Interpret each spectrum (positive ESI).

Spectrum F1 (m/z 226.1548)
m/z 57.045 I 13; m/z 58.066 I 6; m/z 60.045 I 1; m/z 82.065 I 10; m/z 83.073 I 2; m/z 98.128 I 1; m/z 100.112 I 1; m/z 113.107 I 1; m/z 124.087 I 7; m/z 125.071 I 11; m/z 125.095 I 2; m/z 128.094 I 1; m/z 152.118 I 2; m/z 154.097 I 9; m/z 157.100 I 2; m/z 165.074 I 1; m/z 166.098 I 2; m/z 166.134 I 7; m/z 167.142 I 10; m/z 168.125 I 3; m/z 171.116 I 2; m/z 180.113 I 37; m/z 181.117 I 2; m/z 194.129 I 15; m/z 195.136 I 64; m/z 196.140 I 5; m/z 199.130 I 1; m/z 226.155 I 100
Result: By mass alone: 166.134 C9H16N3+, 154.097 C7H12N3O+, 124.087 C6H10N3+, 82.065 C5H8N+, 58.066 C3H8N+, 57.045 C2H5N2+. Retention 9.6 min.

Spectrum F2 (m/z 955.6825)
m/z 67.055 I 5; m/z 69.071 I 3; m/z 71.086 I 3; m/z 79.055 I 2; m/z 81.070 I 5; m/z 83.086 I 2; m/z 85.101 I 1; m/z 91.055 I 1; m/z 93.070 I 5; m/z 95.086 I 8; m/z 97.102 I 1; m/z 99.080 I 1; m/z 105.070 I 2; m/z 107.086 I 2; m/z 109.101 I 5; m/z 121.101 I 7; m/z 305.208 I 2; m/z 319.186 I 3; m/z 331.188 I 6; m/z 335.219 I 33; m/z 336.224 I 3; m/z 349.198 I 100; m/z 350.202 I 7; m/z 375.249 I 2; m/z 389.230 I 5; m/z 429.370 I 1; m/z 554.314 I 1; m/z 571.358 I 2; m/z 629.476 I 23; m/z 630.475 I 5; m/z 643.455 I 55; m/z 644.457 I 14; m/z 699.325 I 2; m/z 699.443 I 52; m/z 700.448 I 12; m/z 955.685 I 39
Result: By mass alone: 121.101 C9H13+, 109.101 C8H13+, 95.086 C7H11+, 81.070 C6H9+, 67.055 C5H7+. Retention 9.6 min.

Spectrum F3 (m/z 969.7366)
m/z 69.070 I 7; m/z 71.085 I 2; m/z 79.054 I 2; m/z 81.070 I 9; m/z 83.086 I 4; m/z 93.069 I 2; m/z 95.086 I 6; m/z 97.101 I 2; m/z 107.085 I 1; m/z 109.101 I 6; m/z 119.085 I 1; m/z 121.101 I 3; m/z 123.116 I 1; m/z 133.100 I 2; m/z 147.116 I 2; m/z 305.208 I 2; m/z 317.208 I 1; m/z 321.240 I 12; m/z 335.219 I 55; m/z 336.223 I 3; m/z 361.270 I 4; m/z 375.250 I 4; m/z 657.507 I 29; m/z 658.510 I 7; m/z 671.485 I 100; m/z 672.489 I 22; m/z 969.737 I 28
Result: By mass alone: 109.101 C8H13+, 95.086 C7H11+, 81.070 C6H9+, 69.070 C5H9+. Retention 9.6 min.

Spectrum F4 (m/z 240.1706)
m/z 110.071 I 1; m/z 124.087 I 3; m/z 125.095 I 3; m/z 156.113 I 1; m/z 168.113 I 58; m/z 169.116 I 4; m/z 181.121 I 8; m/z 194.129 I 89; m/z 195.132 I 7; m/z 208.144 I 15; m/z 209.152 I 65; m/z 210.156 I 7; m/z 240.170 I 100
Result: By mass alone: 168.113 C8H14N3O+. Retention 9.6 min.

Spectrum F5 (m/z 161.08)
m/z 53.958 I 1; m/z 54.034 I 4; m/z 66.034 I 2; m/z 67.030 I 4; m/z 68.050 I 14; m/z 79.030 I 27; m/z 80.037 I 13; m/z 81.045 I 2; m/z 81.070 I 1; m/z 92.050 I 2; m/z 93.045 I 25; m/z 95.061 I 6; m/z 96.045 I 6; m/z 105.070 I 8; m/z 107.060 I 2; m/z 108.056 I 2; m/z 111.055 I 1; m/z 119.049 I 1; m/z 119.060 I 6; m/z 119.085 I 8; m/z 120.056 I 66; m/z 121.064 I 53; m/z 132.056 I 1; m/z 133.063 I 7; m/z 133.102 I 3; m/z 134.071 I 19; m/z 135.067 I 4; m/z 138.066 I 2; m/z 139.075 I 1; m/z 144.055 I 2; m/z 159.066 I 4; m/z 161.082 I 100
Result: By mass alone: 96.045 C5H6NO+, 95.061 C5H7N2+, 93.045 C5H5N2+, 79.030 C4H3N2+, 68.050 C4H6N+, 67.030 C3H3N2+, 54.034 C3H4N+. Retention 9.6 min.

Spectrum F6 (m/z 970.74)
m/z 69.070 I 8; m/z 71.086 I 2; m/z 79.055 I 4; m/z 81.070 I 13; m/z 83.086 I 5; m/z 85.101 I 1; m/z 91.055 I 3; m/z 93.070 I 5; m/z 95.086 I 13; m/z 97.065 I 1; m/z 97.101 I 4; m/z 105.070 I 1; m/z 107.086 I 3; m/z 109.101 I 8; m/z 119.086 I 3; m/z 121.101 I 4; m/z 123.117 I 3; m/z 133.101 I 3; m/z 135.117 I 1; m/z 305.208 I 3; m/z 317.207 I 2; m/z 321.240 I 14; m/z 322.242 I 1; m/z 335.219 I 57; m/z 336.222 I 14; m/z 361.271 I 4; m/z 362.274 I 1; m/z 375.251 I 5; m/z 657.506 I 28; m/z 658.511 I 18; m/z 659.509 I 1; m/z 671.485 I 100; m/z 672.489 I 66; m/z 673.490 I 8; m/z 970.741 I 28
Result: Tentative composition C57H102NaO10+. Retention 9.6 min.

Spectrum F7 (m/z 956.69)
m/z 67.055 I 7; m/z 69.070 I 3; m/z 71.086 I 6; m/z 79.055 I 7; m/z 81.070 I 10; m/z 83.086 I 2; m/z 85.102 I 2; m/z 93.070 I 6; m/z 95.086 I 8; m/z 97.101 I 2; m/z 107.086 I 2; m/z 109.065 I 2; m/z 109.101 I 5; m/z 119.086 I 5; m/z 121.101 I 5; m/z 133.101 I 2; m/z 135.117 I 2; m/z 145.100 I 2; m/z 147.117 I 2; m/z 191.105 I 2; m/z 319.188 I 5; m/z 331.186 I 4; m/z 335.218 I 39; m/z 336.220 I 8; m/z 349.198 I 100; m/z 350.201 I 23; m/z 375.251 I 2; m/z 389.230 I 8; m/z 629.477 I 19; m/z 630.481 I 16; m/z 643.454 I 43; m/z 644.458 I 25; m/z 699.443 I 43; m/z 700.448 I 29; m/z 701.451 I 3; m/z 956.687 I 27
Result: Tentative composition C55H96NaO11+. Retention 9.6 min.

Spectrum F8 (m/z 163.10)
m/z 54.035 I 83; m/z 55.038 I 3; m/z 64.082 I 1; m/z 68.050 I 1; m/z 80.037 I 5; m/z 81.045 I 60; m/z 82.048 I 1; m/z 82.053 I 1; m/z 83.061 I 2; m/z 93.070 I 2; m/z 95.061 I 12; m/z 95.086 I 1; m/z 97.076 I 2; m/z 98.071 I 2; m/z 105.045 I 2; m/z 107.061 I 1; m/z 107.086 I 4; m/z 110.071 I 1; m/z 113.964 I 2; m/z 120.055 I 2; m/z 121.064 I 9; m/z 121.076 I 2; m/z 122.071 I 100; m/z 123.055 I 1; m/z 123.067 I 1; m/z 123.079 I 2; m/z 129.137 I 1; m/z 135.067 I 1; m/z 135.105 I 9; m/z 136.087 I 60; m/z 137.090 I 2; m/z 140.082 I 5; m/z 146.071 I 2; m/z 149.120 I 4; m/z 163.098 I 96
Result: By mass alone: 95.061 C5H7N2+, 81.045 C4H5N2+, 54.035 C3H4N+. Retention 9.6 min.

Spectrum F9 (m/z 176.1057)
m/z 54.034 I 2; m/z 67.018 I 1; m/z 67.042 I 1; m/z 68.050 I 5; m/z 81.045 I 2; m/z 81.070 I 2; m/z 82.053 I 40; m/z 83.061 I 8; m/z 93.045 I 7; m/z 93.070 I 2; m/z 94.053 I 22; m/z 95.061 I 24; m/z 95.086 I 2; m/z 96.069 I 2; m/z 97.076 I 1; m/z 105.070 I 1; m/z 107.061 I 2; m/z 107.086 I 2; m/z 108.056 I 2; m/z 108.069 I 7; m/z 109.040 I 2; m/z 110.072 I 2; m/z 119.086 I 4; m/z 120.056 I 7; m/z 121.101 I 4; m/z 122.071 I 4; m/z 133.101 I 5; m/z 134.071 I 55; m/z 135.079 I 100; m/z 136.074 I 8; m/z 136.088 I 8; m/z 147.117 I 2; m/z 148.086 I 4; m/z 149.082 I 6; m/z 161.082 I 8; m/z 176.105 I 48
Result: By mass alone: 134.071 C7H8N3+, 133.101 C10H13+, 120.056 C6H6N3+. Retention 9.6 min.

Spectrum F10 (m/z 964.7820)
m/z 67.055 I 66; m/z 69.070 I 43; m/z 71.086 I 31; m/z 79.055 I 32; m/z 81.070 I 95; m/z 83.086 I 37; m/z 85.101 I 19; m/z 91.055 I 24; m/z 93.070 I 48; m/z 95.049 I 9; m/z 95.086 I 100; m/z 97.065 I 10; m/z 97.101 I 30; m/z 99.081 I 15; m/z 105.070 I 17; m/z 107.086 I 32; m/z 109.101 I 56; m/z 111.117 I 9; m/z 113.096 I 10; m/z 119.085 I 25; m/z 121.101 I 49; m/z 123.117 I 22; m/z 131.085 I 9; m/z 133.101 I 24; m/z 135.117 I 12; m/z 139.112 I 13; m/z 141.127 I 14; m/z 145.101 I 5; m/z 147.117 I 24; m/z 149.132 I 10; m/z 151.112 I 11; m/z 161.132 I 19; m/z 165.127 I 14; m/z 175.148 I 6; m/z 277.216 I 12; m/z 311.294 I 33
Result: By mass alone: 161.132 C12H17+, 149.132 C11H17+, 147.117 C11H15+, 145.101 C11H13+, 135.117 C10H15+, 133.101 C10H13+, 131.085 C10H11+, 123.117 C9H15+, 121.101 C9H13+, 119.085 C9H11+, 113.096 C7H13O+, 111.117 C8H15+, 109.101 C8H13+, 107.086 C8H11+, 105.070 C8H9+, 99.081 C6H11O+, 97.101 C7H13+, 97.065 C6H9O+, 95.086 C7H11+, 95.049 C6H7O+, 93.070 C7H9+, 91.055 C7H7+, 85.101 C6H13+, 83.086 C6H11+, 81.070 C6H9+, 79.055 C6H7+, 71.086 C5H11+, 69.070 C5H9+, 67.055 C5H7+. Possible markers: 91.055 (benzyl or tropylium). Retention 9.6 min.

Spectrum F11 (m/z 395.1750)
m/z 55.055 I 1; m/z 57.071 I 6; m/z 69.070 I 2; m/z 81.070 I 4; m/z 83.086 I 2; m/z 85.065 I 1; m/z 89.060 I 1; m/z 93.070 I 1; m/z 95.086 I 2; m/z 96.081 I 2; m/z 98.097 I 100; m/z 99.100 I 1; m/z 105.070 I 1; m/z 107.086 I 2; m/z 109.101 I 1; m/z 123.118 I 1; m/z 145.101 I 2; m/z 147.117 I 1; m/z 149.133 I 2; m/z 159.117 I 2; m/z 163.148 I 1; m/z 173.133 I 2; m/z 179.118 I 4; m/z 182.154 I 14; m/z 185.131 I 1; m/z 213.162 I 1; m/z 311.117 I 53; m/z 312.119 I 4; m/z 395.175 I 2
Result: By mass alone: 98.097 C6H12N+, 57.071 C4H9+. Retention 9.6 min.

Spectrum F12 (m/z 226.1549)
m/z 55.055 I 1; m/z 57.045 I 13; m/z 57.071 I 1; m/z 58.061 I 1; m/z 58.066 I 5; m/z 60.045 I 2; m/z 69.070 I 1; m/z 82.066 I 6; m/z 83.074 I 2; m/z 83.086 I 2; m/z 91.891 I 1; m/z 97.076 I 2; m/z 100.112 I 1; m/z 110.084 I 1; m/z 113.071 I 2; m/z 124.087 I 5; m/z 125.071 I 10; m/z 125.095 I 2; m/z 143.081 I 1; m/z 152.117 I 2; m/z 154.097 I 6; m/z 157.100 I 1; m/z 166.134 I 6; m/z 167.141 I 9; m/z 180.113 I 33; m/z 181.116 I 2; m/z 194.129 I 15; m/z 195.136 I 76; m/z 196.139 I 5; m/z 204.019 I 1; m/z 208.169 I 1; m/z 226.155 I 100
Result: By mass alone: 166.134 C9H16N3+, 154.097 C7H12N3O+, 124.087 C6H10N3+, 82.066 C5H8N+, 58.066 C3H8N+, 57.045 C2H5N2+. Retention 9.6 min.

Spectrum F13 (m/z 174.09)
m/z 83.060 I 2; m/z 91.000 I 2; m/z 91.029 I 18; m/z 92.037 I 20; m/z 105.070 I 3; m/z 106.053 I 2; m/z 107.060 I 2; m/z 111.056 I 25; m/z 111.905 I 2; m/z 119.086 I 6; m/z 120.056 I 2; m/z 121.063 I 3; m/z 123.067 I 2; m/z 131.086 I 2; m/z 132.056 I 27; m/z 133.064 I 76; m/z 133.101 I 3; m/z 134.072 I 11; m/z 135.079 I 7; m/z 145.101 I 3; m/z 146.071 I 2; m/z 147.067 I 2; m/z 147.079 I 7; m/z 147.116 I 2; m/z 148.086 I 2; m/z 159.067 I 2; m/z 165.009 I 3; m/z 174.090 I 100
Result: By mass alone: 134.072 C7H8N3+, 132.056 C7H6N3+, 119.086 C9H11+. Retention 9.6 min.

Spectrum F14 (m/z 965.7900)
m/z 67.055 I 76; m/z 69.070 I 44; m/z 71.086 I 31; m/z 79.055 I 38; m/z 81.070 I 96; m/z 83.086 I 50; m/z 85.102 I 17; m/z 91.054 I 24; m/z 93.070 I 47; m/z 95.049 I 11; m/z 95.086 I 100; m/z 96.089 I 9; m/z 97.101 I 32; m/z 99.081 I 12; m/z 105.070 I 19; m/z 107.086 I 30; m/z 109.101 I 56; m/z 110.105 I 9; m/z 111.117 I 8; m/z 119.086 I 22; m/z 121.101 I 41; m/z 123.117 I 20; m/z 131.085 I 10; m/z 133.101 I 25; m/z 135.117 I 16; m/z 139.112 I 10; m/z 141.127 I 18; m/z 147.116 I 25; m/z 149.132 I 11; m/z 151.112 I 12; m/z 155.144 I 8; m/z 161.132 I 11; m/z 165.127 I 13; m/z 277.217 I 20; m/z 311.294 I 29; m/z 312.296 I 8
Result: By mass alone: 161.132 C12H17+, 155.144 C10H19O+, 149.132 C11H17+, 147.116 C11H15+, 135.117 C10H15+, 133.101 C10H13+, 131.085 C10H11+, 123.117 C9H15+, 121.101 C9H13+, 119.086 C9H11+, 111.117 C8H15+, 109.101 C8H13+, 107.086 C8H11+, 105.070 C8H9+, 99.081 C6H11O+, 97.101 C7H13+, 95.086 C7H11+, 95.049 C6H7O+, 93.070 C7H9+, 91.054 C7H7+, 85.102 C6H13+, 83.086 C6H11+, 81.070 C6H9+, 79.055 C6H7+, 71.086 C5H11+, 69.070 C5H9+, 67.055 C5H7+. Possible markers: 91.054 (benzyl or tropylium). Retention 9.6 min.

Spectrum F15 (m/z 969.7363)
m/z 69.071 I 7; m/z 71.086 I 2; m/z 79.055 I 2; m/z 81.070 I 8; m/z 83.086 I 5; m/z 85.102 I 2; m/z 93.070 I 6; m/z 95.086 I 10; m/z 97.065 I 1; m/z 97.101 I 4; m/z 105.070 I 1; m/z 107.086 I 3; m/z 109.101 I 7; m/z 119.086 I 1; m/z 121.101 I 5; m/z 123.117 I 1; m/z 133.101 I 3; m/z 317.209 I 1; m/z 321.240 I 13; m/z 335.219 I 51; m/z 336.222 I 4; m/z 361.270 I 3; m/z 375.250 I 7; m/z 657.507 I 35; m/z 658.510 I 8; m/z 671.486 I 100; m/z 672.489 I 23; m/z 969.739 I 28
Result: By mass alone: 121.101 C9H13+, 109.101 C8H13+, 95.086 C7H11+, 93.070 C7H9+, 83.086 C6H11+, 81.070 C6H9+, 69.071 C5H9+. Retention 9.6 min.

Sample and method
Species: Euphorbiaceae
MS platform: Q-Exactive Plus
Preparation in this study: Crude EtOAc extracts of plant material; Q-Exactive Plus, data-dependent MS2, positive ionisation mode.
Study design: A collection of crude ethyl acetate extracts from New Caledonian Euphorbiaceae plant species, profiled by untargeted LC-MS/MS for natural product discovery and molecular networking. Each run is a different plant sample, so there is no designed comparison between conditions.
Extract: ethyl acetate
Setting: New Caledonia
Material: plant crude extract
Method: Q-Exactive Plus, ddMS2, positive mode
Study: New Caledonian Euphorbiaceae part1
Repository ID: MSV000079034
